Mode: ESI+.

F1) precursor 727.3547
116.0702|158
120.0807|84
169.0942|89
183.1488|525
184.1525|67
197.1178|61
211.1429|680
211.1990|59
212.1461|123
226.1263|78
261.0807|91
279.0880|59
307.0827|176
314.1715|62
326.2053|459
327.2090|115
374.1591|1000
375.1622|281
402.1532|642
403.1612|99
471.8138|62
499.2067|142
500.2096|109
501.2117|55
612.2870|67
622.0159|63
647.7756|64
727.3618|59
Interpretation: By mass alone: 116.0702 C5H10NO2+. No confident formula. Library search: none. Retention 5.5 min.

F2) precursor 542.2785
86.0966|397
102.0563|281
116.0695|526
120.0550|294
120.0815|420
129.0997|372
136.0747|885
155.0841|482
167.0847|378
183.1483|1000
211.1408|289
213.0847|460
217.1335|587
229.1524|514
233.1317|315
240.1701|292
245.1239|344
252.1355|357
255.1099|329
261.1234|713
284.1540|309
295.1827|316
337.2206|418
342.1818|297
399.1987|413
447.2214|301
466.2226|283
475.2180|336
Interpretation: By mass alone: 116.0695 C5H10NO2+, 102.0563 C4H8NO2+, 86.0966 C5H12N+. No confident formula. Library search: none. Retention 4.7 min.

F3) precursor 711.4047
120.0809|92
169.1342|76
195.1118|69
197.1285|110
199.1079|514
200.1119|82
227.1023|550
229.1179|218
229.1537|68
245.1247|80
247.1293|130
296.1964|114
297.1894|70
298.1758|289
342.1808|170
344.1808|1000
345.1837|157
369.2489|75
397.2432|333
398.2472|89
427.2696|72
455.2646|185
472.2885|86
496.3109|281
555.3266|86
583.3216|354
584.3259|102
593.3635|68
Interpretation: No confident formula. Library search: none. Retention 4.3 min.

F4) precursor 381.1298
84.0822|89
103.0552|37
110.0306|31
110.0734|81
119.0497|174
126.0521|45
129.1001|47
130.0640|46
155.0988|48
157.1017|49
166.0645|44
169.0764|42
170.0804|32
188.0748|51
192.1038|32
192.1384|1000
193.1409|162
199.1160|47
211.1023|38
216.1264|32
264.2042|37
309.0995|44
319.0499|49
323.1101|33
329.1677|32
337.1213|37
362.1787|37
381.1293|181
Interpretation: Tentative composition C20H22NaO6+. Another ion of the same compound would help confirm this. Much of the strong signal is not assigned to this ion. Retention 4.8 min.

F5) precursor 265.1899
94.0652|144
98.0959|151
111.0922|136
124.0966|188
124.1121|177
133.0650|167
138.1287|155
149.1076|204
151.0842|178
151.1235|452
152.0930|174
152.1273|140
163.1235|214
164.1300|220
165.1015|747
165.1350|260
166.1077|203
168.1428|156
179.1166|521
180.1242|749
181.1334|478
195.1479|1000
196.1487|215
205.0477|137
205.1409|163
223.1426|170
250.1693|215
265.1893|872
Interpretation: Tentative composition C15H25N2O2+. (p = 0.79). Retention 5.2 min.
Assigned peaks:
- 94.0652 C6H8N+
- 98.0959 C6H12N+
- 111.0922 C6H11N2+
- 124.1121 C8H14N+
- 133.0650 C9H9O+
- 138.1287 C9H16N+
- 149.1076 C9H13N2+
- 151.1235 C9H15N2+
- 163.1235 C10H15N2+
- 165.1015 C9H13N2O+
- 179.1166 C10H15N2O+ (C5H10O lost)
- 181.1334 C10H17N2O+ (C5H8O lost)
- 195.1479 C11H19N2O+ (C4H6O lost)
- 223.1426 C12H19N2O2+ (C3H6 lost)
- 265.1893 precursor

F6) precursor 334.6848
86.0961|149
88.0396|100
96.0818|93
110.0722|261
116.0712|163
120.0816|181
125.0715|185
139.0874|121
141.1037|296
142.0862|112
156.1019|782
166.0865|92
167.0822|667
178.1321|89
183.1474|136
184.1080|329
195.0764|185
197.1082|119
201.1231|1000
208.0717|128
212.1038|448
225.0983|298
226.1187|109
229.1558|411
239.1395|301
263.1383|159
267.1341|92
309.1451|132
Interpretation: By mass alone: 116.0712 C5H10NO2+, 96.0818 C6H10N+, 88.0396 C3H6NO2+, 86.0961 C5H12N+. No confident formula. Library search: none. Retention 3.4 min.

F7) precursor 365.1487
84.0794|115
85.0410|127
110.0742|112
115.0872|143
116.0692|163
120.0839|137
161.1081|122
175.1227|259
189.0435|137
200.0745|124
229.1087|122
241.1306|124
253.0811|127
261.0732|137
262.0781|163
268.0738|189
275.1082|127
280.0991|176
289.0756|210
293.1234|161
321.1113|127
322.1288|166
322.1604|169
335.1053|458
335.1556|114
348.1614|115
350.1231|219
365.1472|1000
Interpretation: By mass alone: 116.0692 C5H10NO2+, 115.0872 C5H11N2O+, 85.0410 C3H5N2O+, 84.0794 C5H10N+. No confident formula. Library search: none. Retention 5.6 min.

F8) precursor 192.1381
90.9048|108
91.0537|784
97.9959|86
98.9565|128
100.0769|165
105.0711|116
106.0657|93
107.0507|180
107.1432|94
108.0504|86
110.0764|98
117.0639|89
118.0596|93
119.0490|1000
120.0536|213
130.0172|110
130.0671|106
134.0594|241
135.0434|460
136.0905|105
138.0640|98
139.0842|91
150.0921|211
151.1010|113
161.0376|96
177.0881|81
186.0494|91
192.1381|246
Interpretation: Tentatively DEET, CCN(CC)C(=O)c1cccc(C)c1 or a related isomer (C12H17NO, [M+H]+). (p = 0.55). Retention 5.3 min.
Assigned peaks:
- 91.0537 C7H7+
- 100.0769 C5H10NO+ (C7H8 lost)
- 105.0711 C8H9+ (C4H9NO lost)
- 106.0657 C7H8N+ (C5H10O lost)
- 107.0507 C7H7O+ (C5H11N lost)
- 119.0490 C8H7O+ (C4H11N lost)
- 130.0671 C9H8N+ (C3H10O lost)
- 134.0594 C8H8NO+ (C4H10 lost)
- 150.0921 C9H12NO+ (C3H6 lost)
- 192.1381 precursor
Possible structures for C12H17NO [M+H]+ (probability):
- DEET, CCN(CC)C(=O)c1cccc(C)c1: 0.34
- none of these: 0.66

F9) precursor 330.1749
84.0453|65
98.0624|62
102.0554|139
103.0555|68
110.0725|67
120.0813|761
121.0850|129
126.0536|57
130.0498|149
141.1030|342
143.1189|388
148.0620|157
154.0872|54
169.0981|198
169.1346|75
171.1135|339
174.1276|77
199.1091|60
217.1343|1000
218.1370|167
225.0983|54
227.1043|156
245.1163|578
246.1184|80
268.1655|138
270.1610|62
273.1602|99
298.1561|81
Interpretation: By mass alone: 120.0813 C8H10N+, 102.0554 C4H8NO2+, 84.0453 C4H6NO+. No confident formula. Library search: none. Retention 3.2 min.

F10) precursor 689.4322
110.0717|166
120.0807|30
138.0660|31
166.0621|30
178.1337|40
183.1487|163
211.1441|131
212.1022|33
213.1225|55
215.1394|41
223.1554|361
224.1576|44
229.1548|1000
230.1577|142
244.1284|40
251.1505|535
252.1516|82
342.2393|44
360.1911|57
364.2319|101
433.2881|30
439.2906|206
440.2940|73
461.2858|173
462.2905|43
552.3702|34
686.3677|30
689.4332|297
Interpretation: Ion C34H57N8O7+, likely [M+H]+ of C34H56N8O7; structure open. (p = 0.96). Retention 3.9 min.
Assigned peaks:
- 110.0717 C5H8N3+
- 178.1337 C10H16N3+
- 183.1487 C10H19N2O+
- 215.1394 C10H19N2O3+
- 689.4332 precursor
Possible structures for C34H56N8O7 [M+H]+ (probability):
- CC(C)CC(NC(=O)C1CCCN1C(=O)C(CC(C)C)NC(=O)C1CCCN1C(=O)C(CC(C)C)NC(=O)C(N)Cc1cnc[nH]1)C(=O)O: 0.28
- none of these: 0.72

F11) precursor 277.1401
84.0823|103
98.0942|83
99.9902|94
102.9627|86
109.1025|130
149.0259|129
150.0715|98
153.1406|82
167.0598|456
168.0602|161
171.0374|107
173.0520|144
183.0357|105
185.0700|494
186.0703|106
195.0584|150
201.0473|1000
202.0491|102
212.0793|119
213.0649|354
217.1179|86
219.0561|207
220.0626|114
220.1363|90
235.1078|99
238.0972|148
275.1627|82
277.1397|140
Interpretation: By mass alone: 153.1406 C9H17N2+, 109.1025 C8H13+, 84.0823 C5H10N+. No confident formula. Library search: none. Retention 5.2 min.

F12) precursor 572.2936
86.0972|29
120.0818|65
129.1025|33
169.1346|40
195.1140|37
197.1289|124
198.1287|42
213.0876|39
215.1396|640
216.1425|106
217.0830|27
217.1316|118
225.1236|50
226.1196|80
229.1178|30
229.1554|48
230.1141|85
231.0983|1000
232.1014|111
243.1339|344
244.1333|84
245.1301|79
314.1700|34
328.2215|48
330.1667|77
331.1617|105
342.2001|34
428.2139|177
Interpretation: Ion C25H42N5O10+, likely [M+H]+ of C25H41N5O10; structure open. A better scan would help confirm this. (p = 0.92). Retention 2.7 min.
Assigned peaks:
- 120.0818 C8H10N+
- 169.1346 C9H17N2O+
- 197.1289 C10H17N2O2+
- 198.1287 C14H16N+
- 215.1396 C10H19N2O3+
- 225.1236 C11H17N2O3+
- 226.1196 C10H16N3O3+
- 229.1554 C11H21N2O3+
- 230.1141 C9H16N3O4+
- 231.0983 C9H15N2O5+
- 243.1339 C11H19N2O4+
- 244.1333 C15H18NO2+

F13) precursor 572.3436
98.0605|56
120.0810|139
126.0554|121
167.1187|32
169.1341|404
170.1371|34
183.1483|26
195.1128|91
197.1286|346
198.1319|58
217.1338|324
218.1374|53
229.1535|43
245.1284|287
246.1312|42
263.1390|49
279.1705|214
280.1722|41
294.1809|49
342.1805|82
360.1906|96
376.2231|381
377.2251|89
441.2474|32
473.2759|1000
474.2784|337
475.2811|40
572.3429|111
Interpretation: Tentatively CC(C)CC(NC(=O)C(Cc1ccccc1)NC(=O)C1CCCN1C(=O)C1CCCN1C(=O)C(N)C(C)C)C(=O)O or a related isomer (C30H45N5O6, [M+H]+). Likely class: Polypeptides. (p = 0.55). Retention 3.9 min.
Assigned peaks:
- 98.0605 C5H8NO+
- 120.0810 C8H10N+
- 126.0554 C6H8NO2+
- 169.1341 C9H17N2O+
- 195.1128 C10H15N2O2+
- 197.1286 C10H17N2O2+
- 217.1338 C13H17N2O+
- 229.1535 C11H21N2O3+
- 245.1284 C14H17N2O2+
- 263.1390 C14H19N2O3+
- 279.1705 C15H23N2O3+
- 473.2759 C25H37N4O5+ (C5H9NO lost)
- 572.3429 precursor
Possible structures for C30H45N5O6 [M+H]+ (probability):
- CC(C)CC(NC(=O)C(Cc1ccccc1)NC(=O)C1CCCN1C(=O)C1CCCN1C(=O)C(N)C(C)C)C(=O)O: 0.55
- CCC(C)C(NC(=O)C(Cc1ccccc1)NC(=O)C1CCCN1C(=O)C1CCCN1C(=O)C(N)C(C)C)C(=O)O (in silico): 0.05
- none of these: 0.40

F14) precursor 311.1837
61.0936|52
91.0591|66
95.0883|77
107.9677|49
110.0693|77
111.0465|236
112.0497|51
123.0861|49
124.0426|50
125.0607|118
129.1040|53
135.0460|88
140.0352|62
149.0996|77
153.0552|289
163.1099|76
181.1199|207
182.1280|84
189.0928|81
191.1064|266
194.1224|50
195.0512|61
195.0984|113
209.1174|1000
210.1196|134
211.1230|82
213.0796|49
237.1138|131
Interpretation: Tentative composition C17H27O5+. A better scan would help confirm this. (p = 0.69). Retention 5.5 min.
Assigned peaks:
- 125.0607 C7H9O2+
- 135.0460 C8H7O2+
- 153.0552 C8H9O3+
- 191.1064 C12H15O2+
- 209.1174 C12H17O3+
- 237.1138 C13H17O4+ (C4H10O lost)

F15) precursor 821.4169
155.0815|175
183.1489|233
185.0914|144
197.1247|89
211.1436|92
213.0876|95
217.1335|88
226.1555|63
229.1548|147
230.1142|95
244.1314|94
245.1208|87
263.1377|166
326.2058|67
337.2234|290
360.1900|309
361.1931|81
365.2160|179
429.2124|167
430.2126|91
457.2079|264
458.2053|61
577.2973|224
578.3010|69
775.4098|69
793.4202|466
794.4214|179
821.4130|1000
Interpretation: Ion C41H57N8O10+, likely [M+H]+ of C41H56N8O10; structure open. (p = 0.77). Retention 4.5 min.
Assigned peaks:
- 155.0815 C7H11N2O2+
- 183.1489 C10H19N2O+
- 217.1335 C13H17N2O+
- 226.1555 C11H20N3O2+
- 775.4098 C40H55N8O8+ (CH2O2 lost)
- 793.4202 C40H57N8O9+ (CO lost)
- 821.4130 precursor

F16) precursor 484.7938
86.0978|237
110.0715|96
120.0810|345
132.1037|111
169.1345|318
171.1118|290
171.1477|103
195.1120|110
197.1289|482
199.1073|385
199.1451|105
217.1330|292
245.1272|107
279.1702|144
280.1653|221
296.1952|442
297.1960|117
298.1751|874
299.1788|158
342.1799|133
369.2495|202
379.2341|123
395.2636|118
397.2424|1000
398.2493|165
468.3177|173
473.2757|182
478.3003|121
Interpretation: By mass alone: 132.1037 C6H14NO2+, 86.0978 C5H12N+. No confident formula. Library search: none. Retention 4.4 min.

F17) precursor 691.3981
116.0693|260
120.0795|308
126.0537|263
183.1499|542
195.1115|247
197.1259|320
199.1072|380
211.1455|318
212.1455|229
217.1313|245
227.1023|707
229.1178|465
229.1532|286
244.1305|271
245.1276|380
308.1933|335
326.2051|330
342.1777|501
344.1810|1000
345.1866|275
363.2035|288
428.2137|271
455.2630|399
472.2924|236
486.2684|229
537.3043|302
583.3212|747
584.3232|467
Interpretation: By mass alone: 116.0693 C5H10NO2+. No confident formula. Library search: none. Retention 4.6 min.

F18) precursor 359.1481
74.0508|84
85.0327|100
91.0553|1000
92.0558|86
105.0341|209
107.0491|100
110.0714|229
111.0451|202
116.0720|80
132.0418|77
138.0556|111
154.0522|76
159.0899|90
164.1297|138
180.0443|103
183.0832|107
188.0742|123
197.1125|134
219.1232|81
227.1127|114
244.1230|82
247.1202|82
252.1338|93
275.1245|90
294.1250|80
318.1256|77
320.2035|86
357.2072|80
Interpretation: Ion C20H23O6+, likely [M+H]+ of C20H22O6; structure open. A better scan would help confirm this. (p = 0.88). Retention 4.8 min.
Assigned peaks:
- 91.0553 C7H7+
- 105.0341 C7H5O+
- 107.0491 C7H7O+
- 111.0451 C6H7O2+
Possible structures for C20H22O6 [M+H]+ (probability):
- OCC1OC(c2ccccc2)OC2C(CO)OC(c3ccccc3)OC12: 0.29
- OCC(O)C1OC(c2ccccc2)OC2COC(c3ccccc3)OC21: 0.22
- OC1C(OCc2ccccc2)OC2COC(c3ccccc3)OC2C1O: 0.03
- none of these: 0.46

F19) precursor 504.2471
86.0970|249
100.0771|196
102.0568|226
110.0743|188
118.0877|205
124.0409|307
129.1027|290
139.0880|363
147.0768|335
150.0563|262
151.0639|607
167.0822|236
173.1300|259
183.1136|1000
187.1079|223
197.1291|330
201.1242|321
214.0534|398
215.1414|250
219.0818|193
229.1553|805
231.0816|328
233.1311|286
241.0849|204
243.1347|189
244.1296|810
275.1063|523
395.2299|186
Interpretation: By mass alone: 118.0877 C5H12NO2+, 102.0568 C4H8NO2+, 86.0970 C5H12N+. No confident formula. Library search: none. Retention 2.8 min.

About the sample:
Source given for the study: environmental samples
MS platform: maXis
Preparation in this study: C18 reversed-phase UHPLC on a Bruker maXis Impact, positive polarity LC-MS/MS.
Material: bacterial isolate
Setting: cave
Study: Cave Bacteria Metabolic Profiling
Accession: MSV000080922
